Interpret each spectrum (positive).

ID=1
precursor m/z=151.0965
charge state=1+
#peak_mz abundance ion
57.026 0.03
60.920 0.03
79.054 0.05 C6H7+ (loss of H8O4)
89.060 1.00 C4H9O2+ (loss of C2H6O2)
92.900 0.05
94.867 0.03
95.049 0.04
95.086 0.06
105.070 0.07
107.085 0.06
109.066 0.04
120.922 0.03
123.044 0.05
123.081 0.06
124.076 0.04
128.020 0.03
134.060 0.04
151.098 0.04 precursor
Annotation: [M+H]+ of C6H14O4; a weak lead is Triethylene glycol, OCCOCCOCCO or something close to it. Likely class: Organooxygen compounds. Estimated probability 0.52. RT = 53 s.
Candidates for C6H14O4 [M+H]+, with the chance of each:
  Triethylene glycol, OCCOCCOCCO, p=0.27
  something else, p=0.73

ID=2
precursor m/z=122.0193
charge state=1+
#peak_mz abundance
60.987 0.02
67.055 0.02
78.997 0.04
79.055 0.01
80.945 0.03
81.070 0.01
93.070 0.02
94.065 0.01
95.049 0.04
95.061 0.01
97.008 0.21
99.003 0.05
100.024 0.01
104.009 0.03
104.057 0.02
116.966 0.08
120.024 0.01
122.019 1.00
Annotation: Precursor loses H2O to 104.009. RT = 54 s

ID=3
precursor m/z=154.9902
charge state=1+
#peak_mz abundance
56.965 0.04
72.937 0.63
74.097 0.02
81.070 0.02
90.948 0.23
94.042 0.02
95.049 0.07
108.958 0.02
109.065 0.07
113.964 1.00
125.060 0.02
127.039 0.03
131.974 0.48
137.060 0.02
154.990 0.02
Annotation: Likely inorganic or metal-containing ion. Estimated probability 0.80. RT = 54 s

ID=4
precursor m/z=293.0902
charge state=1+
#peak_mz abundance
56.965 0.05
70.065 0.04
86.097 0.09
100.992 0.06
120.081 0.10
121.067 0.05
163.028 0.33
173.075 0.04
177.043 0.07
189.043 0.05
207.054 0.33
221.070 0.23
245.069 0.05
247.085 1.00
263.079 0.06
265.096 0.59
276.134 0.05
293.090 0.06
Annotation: Precursor loses CO to 265.096, CH2O2 to 247.085. Low-mass fragments fit 120.081 C8H10N+, 86.097 C5H12N+. RT = 57 s

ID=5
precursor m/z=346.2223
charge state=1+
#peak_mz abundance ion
84.081 0.07 C5H10N+
102.091 1.00 C5H12NO+
103.034 0.05
120.081 0.06 C8H10N+
123.117 0.24 C9H15+
136.076 0.32 C8H10NO+
137.079 0.06
146.992 0.06 C4H3O6+ (loss of C13H29N)
147.123 0.06
346.222 0.48 precursor
Annotation: Tentative composition C17H32NO6+. A better scan would help confirm this. Estimated probability 0.87. RT = 59 s

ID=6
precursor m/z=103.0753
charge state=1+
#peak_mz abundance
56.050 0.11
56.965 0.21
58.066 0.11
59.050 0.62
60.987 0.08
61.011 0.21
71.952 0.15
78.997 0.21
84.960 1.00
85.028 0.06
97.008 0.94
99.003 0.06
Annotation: The ion is C5H11O2+. Much of the strong signal is not assigned to this ion. RT = 59 s

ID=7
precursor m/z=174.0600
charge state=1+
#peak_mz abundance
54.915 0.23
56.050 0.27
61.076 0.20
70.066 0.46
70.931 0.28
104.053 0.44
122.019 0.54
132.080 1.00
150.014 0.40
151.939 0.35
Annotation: Low-mass fragments fit 70.066 C4H8N+, 56.050 C3H6N+. RT = 61 s

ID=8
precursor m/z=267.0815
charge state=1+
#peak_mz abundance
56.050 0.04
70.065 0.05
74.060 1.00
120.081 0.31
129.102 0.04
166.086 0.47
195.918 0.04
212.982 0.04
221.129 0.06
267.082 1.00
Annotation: Low-mass fragments fit 120.081 C8H10N+, 74.060 C3H8NO+. RT = 62 s

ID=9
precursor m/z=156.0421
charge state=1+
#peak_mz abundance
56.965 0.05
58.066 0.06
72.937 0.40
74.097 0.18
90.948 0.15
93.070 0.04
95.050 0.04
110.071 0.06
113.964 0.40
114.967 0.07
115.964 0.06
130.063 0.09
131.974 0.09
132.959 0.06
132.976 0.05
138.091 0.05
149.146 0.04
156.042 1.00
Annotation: Precursor loses H3PO4 to 58.066. Low-mass fragments fit 95.050 C6H7O+, 58.066 C3H8N+. RT = 63 s

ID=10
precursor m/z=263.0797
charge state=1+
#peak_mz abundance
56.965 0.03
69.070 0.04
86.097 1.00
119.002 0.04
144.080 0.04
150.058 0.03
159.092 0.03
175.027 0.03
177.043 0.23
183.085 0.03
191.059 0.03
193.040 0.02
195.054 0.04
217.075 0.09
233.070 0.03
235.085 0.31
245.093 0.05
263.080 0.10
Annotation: Precursor loses CO to 235.085. Low-mass fragments fit 86.097 C5H12N+. RT = 64 s

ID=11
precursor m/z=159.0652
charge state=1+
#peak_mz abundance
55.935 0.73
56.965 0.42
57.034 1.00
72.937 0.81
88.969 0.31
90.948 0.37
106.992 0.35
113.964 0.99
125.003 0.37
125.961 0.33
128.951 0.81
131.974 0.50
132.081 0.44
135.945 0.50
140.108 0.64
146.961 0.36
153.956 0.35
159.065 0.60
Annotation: Tentative composition C7H11O4+. A better scan would help confirm this. Much of the strong signal is not assigned to this ion. RT = 64 s

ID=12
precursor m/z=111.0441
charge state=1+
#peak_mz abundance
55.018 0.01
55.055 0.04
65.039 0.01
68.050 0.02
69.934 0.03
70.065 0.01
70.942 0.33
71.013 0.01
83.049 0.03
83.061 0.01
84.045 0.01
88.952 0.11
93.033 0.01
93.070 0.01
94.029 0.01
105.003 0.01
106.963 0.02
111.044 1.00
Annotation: C6H7O2+; most likely C6H6O2 as [M+H]+. No structure assigned. RT = 65 s

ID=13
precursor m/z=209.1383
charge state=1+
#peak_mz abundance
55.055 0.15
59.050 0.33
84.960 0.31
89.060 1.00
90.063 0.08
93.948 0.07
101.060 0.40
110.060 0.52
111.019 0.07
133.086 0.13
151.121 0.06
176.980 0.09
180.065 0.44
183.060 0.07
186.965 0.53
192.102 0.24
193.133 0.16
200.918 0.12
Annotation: C9H21O5+; most likely C9H20O5 as [M+H]+. No structure assigned. Much of the strong signal is not assigned to this ion. RT = 65 s

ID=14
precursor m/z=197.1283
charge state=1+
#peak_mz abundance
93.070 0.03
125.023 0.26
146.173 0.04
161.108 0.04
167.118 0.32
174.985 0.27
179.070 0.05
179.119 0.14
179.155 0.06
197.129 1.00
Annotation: C10H17N2O2+; most likely C10H16N2O2 as [M+H]+. No structure assigned. RT = 66 s

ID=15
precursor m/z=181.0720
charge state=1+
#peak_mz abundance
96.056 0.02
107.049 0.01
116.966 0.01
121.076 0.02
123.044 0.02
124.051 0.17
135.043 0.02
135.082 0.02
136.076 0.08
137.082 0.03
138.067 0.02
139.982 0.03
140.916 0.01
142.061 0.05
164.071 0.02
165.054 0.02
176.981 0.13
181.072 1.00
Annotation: Tentatively Theophylline, Cn1c(=O)c2[nH]cnc2n(C)c1=O (C7H8N4O2, [M+H]+). RT = 66 s

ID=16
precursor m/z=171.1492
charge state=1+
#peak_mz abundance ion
55.055 0.10 C4H7+ (loss of C5H12N2O)
56.965 0.03
72.045 0.54 C3H6NO+ (loss of C6H13N)
83.086 0.16 C6H11+ (loss of C3H8N2O)
89.071 0.87 C3H9N2O+ (loss of C6H10)
89.940 0.04
97.008 0.04
101.060 0.03
107.950 0.04
111.044 0.22
112.076 0.04 C6H10NO+ (loss of C3H9N)
123.091 0.05 C7H11N2+ (loss of C2H8O)
125.059 0.03
125.961 0.05
126.092 0.03 C7H12NO+ (loss of C2H7N)
130.966 0.11
148.977 0.36
171.149 1.00 precursor
Annotation: Tentatively 3-Cyclohexyl-1,1-dimethylurea, CN(C)C(=O)NC1CCCCC1 (C9H18N2O, [M+H]+). Estimated probability 0.57. RT = 68 s.
Candidates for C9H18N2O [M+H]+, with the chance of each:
  3-Cyclohexyl-1,1-dimethylurea, CN(C)C(=O)NC1CCCCC1, p=0.57
  something else, p=0.43

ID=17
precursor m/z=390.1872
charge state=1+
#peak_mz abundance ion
54.082 0.04
70.065 0.04
84.044 0.65 C4H6NO+
86.097 0.71 C5H12N+
102.055 0.21 C4H8NO2+
114.011 0.05
129.066 0.07 C5H9N2O2+
130.049 0.04 C5H8NO3+
132.102 1.00 C6H14NO2+
167.082 0.09 C8H11N2O2+
168.066 0.05 C8H10NO3+
195.076 0.31 C9H11N2O3+ (loss of C7H17NO5)
197.129 0.09 C10H17N2O2+ (loss of C6H11NO6)
213.087 0.15 C9H13N2O4+ (loss of C7H15NO4)
231.097 0.07 C9H15N2O5+ (loss of C7H13NO3)
241.081 0.30 C10H13N2O5+ (loss of C6H15NO3)
243.135 0.08 C11H19N2O4+ (loss of C5H9NO4)
295.994 0.04
Annotation: [M+H]+ of C16H27N3O8; a weak lead is Glu-Glu-Leu, CC(C)CC(NC(=O)C(CCC(=O)O)NC(=O)C(N)CCC(=O)O)C(=O)O or something close to it. Likely class: Polypeptides. Estimated probability 0.52. RT = 68 s.
Candidates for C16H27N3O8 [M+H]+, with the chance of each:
  Glu-Glu-Leu, CC(C)CC(NC(=O)C(CCC(=O)O)NC(=O)C(N)CCC(=O)O)C(=O)O, p=0.34
  Glu-Glu-Ile, CCC(C)C(NC(=O)C(CCC(=O)O)NC(=O)C(N)CCC(=O)O)C(=O)O, p=0.10
  something else, p=0.56

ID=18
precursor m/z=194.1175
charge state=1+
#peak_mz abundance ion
58.066 0.18 C3H8N+ (loss of C8H8O2)
107.049 0.03 C7H7O+ (loss of C4H9NO)
135.044 0.59 C8H7O2+ (loss of C3H9N)
136.047 0.01
138.066 0.01
177.138 0.02
188.924 0.01
194.118 1.00 precursor
Annotation: Tentatively (4-carboxyphenyl)methyl-trimethylazanium, C[N+](C)(C)Cc1ccc(C(=O)O)cc1 (C11H16NO2, [M]+). Estimated probability 0.58. RT = 69 s.
Candidates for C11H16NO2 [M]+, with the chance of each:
  (4-carboxyphenyl)methyl-trimethylazanium, C[N+](C)(C)Cc1ccc(C(=O)O)cc1, p=0.58
  (3-carboxyphenyl)methyl-trimethylazanium, C[N+](C)(C)Cc1cccc(C(=O)O)c1, p=0.06
  something else, p=0.36

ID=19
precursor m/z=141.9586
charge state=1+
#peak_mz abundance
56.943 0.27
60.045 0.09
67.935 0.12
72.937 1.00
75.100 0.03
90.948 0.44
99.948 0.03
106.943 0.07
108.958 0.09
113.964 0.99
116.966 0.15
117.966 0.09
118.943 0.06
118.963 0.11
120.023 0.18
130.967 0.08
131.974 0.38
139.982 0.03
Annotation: Likely inorganic or metal-containing ion. Estimated probability 0.80. RT = 70 s

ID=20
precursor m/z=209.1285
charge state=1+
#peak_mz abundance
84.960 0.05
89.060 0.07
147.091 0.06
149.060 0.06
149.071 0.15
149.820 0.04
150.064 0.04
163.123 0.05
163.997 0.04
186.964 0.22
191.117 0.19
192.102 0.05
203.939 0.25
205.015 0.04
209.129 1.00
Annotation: Tentative composition C11H17N2O2+. RT = 70 s

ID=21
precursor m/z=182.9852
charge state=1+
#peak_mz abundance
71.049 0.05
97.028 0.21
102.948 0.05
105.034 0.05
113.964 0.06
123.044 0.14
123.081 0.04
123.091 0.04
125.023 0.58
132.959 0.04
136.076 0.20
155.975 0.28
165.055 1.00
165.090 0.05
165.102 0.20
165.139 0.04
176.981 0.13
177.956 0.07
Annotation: Likely iron adduct ion: FeC5H7N2O2+. A better scan would help confirm this. Estimated probability 0.92. RT = 72 s

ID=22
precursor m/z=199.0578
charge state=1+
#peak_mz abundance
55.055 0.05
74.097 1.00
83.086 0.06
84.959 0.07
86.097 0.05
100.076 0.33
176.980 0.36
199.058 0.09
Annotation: Tentative composition C7H12NaO5+. This ion alone may not settle the call. Much of the strong signal is not assigned to this ion. RT = 72 s

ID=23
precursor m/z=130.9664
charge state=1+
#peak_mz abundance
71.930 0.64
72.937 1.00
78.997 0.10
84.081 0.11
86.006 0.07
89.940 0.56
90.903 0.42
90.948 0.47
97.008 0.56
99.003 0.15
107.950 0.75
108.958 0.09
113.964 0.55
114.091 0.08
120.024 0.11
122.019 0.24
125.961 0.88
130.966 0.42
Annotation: Likely iron adduct ion: FeC2H5NO2+. Estimated probability 0.97. RT = 73 s

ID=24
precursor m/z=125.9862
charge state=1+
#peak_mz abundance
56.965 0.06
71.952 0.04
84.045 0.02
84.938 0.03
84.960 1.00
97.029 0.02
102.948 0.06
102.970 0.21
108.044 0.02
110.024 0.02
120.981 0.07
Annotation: Likely calcium adduct ion: CaC3H4NO2+. Estimated probability 0.65. RT = 74 s

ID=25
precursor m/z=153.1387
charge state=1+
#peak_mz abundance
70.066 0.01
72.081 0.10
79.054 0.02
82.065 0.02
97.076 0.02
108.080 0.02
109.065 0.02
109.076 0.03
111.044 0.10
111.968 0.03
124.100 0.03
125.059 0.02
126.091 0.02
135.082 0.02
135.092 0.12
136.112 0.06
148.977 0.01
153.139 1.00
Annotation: The ion is C9H17N2+. RT = 74 s

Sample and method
Organism or sample type: Homo sapiens
MS platform: Q Exactive
Material: saliva
Extract: 80% methanol
Time: waking
Project: SEED - Saliva Dataset
Keywords: saliva, human, SEED
Accession: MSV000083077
